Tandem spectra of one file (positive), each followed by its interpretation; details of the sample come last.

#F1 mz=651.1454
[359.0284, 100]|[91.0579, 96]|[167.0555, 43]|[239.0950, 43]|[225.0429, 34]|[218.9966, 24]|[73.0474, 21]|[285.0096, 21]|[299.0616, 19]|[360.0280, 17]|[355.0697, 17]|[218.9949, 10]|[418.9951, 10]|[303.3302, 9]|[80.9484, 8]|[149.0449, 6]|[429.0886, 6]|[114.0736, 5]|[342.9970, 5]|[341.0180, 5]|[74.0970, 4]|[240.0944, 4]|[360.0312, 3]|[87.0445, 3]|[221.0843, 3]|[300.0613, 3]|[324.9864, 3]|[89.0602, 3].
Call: Reads as siloxane background ion. tR 1413 s.

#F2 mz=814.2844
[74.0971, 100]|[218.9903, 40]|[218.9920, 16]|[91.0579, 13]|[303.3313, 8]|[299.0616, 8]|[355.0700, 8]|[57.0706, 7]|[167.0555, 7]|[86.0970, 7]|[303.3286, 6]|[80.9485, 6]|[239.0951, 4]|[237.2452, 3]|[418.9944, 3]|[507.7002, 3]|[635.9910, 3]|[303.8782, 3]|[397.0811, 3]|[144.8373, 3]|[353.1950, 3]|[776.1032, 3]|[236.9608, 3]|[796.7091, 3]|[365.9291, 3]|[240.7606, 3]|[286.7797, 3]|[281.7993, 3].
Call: Unassigned. tR 1418 s.

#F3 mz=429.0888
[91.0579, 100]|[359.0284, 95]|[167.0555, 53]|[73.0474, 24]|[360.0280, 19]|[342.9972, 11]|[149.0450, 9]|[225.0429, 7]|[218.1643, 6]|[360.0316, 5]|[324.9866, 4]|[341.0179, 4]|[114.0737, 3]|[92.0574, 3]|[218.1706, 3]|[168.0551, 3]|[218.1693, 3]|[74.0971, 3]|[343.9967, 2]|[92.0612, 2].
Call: Reads as siloxane background ion. tR 1425 s.

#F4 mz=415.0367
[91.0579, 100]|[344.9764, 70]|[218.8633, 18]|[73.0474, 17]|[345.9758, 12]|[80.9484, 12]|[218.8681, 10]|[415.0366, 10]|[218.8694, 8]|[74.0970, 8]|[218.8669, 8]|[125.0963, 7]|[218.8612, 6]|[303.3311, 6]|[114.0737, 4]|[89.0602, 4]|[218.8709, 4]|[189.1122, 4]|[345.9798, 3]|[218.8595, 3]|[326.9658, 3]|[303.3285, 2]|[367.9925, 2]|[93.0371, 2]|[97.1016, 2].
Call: Unassigned. tR 1425 s.

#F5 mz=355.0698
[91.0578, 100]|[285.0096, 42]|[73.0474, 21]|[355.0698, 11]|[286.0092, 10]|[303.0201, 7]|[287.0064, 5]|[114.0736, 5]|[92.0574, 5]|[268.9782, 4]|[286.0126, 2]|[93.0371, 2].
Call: Reads as siloxane background ion. tR 1426 s.

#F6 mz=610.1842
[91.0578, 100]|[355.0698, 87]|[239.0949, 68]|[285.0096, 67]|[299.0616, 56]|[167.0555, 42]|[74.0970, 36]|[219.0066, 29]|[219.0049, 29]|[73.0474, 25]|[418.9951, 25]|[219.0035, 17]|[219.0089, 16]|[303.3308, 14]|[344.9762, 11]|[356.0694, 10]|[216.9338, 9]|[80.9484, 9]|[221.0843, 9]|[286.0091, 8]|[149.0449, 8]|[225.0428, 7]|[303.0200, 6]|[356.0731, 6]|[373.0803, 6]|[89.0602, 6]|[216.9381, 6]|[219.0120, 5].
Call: Reads as siloxane background ion. tR 1427 s.

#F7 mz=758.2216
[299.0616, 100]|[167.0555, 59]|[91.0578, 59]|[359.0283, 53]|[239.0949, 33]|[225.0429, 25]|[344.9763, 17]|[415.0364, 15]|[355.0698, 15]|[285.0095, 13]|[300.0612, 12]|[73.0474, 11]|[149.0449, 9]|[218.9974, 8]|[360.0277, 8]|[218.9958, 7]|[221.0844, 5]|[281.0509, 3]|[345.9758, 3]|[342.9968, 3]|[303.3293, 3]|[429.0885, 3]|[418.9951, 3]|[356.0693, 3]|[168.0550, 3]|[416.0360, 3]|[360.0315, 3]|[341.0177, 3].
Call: Reads as siloxane background ion. tR 1428 s.

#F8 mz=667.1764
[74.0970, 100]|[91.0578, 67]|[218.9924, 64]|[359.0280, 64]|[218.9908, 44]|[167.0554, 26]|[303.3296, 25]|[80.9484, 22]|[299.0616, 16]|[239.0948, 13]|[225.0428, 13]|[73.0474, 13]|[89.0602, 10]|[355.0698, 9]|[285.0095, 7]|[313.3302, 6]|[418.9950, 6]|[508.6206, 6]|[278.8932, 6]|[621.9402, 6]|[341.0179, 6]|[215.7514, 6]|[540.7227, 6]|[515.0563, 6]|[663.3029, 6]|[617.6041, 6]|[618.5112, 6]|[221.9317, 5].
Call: No confident match or formula. tR 1432 s.

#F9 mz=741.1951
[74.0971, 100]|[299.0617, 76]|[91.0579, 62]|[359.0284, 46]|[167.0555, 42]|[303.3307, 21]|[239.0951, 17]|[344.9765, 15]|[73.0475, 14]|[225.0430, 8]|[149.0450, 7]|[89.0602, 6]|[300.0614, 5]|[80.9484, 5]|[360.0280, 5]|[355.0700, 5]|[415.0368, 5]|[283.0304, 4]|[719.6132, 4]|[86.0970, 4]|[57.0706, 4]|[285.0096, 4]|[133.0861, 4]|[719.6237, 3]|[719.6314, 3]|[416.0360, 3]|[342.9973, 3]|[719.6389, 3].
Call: Reads as siloxane background ion. tR 1433 s.

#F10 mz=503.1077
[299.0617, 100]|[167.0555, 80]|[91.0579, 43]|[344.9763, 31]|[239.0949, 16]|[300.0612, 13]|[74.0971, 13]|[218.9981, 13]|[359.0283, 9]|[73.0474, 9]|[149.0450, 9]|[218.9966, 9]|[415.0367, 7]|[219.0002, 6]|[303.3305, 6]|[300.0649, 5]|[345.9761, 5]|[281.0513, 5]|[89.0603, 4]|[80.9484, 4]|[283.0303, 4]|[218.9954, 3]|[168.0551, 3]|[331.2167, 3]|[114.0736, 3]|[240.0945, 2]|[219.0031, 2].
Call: Reads as siloxane background ion. tR 1443 s.

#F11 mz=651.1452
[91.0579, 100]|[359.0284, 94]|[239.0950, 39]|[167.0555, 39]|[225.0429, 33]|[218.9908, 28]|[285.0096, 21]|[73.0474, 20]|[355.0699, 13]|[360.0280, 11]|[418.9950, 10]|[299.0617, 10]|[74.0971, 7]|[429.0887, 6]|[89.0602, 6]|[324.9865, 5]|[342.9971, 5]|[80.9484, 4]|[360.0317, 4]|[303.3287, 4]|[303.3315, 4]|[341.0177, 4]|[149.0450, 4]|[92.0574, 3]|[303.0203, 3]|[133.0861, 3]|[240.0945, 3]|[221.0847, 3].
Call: Reads as siloxane background ion. tR 1445 s.

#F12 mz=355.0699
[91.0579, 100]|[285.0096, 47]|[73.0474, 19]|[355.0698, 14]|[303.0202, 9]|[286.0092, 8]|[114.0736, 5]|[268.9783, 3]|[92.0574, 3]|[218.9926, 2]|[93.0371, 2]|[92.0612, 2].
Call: Reads as siloxane background ion. tR 1452 s.

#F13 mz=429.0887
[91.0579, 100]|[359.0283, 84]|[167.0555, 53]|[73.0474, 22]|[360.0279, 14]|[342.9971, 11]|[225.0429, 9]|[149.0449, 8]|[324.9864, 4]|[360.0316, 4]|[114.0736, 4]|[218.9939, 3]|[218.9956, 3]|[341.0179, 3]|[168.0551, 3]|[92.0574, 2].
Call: Reads as siloxane background ion. tR 1455 s.

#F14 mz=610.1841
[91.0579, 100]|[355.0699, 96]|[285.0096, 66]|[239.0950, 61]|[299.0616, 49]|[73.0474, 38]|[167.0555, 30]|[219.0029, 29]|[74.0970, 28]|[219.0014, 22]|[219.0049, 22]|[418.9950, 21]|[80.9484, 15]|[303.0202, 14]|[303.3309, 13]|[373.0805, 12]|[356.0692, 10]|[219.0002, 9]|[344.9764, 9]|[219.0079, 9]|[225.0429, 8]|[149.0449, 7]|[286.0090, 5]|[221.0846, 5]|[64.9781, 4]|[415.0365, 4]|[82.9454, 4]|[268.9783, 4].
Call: Reads as siloxane background ion. tR 1457 s.

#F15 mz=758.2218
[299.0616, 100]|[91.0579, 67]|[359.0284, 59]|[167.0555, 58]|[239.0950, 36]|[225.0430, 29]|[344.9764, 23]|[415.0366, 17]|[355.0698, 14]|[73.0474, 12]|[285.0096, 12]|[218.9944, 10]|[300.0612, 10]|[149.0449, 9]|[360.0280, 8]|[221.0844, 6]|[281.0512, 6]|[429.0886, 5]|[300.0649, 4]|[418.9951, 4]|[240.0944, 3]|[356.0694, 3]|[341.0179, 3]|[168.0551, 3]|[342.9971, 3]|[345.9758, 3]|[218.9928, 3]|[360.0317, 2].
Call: Reads as siloxane background ion. tR 1459 s.

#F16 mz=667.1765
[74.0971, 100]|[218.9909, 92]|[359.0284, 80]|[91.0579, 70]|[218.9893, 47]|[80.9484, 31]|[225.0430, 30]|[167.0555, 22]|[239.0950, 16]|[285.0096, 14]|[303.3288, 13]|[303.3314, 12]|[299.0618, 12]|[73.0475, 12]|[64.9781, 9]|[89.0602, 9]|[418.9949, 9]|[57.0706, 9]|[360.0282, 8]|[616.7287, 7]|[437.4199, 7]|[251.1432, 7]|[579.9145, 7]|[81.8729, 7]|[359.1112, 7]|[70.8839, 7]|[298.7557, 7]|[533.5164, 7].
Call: No annotation. tR 1463 s.

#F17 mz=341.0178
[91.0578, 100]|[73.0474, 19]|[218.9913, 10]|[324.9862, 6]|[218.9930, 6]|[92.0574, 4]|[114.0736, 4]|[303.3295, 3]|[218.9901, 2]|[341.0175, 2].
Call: Candidate ion formulas, none certain: C14H14ClN2O2S2+ (score 0.40, explains 50%). tR 1467 s.

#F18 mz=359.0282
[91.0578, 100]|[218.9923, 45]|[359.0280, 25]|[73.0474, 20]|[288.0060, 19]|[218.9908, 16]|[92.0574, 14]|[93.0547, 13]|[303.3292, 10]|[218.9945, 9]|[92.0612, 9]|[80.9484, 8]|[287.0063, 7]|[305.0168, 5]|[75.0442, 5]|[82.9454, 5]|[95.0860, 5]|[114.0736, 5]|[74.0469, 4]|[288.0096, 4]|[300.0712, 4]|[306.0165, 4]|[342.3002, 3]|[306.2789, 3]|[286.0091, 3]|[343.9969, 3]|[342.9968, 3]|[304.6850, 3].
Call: No confident match or formula. tR 1469 s.

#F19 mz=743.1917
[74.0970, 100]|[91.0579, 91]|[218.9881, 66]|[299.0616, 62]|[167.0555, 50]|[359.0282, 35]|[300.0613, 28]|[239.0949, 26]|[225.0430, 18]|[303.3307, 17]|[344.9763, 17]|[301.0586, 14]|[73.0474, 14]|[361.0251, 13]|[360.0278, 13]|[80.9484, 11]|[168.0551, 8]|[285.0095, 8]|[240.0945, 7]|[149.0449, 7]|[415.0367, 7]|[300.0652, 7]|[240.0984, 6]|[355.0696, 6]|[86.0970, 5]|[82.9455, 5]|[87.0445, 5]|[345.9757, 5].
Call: Unknown. tR 1478 s.

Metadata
Instrument: Q Exactive HF
This injection: run type: blank
Data set: Top-down venomics of 12 turkish viper species
MassIVE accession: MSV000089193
